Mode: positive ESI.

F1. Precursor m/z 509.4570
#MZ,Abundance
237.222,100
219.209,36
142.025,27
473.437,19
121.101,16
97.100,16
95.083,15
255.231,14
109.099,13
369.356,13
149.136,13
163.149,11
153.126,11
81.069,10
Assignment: Ion formula probably C32H61O4+. This scan alone may not settle the call. Retention time: 6.3 min.
Assigned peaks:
81.069 C6H9+
121.101 C9H13+
219.209 C16H27+
237.222 C16H29O+
255.231 C16H31O2+
473.437 C32H57O2+ (2 H2O lost)

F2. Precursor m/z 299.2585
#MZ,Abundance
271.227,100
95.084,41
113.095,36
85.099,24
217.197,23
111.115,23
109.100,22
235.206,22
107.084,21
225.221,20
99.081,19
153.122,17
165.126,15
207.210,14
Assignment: Ion formula probably C18H35O3+. Another ion of the same compound would help confirm this. Much of the strong signal is not assigned to this ion. Retention time: 6.4 min.

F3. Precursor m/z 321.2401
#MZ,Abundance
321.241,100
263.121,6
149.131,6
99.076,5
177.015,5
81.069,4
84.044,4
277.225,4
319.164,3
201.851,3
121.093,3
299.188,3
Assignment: Ion formula probably C18H34NaO3+. This scan alone may not settle the call. Retention time: 6.4 min.

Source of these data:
Organism: Homo sapiens
MS platform: maXis
Run details: clinical group: healthy; extract: methanol-water (1:1); material: feces; method: reverse phase C18, ESI positive, maXis II
Data set: twin study
MassIVE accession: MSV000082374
